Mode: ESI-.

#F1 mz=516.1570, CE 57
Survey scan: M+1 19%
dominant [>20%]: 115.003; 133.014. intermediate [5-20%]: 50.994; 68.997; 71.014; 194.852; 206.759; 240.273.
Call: Tentative composition C18H30NO16-. A better scan would help confirm this. (p = 0.84). RT 8.4 min.
Fragment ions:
  71.014 C3H3O2-
  115.003 C4H3O4-
  133.014 C4H5O5-

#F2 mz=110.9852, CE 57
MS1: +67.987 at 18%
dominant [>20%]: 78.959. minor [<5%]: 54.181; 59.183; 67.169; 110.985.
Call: Ion CH4O4P-, likely [M-H]- of CH5O4P; structure open. A better scan would help confirm this. (p = 0.87). RT 8.4 min.
Candidates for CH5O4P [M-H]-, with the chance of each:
  Methyl dihydrogen phosphate, COP(=O)(O)O, p=0.42
  (Hydroxymethyl)phosphonic acid, O=P(O)(O)CO, p=0.16
  none of these, p=0.42
Fragment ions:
  78.959 O3P- (loss of CH4O)
  110.985 CH4O4P- (precursor)

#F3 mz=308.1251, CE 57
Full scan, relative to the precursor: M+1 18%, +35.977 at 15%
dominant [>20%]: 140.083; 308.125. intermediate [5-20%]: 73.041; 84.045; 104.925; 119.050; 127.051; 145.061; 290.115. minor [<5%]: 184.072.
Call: Tentatively tyrosylglutamine, NC(=O)CCC(NC(=O)C(N)Cc1ccc(O)cc1)C(=O)O or a related isomer (C14H19N3O5, [M-H]-). Class: Carboxylic acids and derivatives. (p = 0.67). RT 8.4 min.
Candidates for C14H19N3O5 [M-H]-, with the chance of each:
  tyrosylglutamine, NC(=O)CCC(NC(=O)C(N)Cc1ccc(O)cc1)C(=O)O, p=0.67
  none of these, p=0.33
Fragment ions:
  73.041 C2H5N2O-
  84.045 C4H6NO-
  119.050 C8H7O- (loss of C6H11N3O4)
  127.051 C5H7N2O2- (loss of C9H11NO3)
  140.083 C6H10N3O- (loss of C8H8O4)
  145.061 C5H9N2O3- (loss of C9H9NO2)
  290.115 C14H16N3O4- (loss of H2O)
  308.125 C14H18N3O5- (precursor)

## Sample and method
Source: Homo sapiens
Mass spectrometer: Thermo Q Exactive HF hybrid Orbitrap
Preparation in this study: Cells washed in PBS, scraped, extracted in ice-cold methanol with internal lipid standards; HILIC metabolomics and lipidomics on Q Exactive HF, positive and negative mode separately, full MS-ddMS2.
Run details: strain: A549; time: 4 days; treatment: mock infection (DMEM only); material: A549 cells; genotype: Human
Study: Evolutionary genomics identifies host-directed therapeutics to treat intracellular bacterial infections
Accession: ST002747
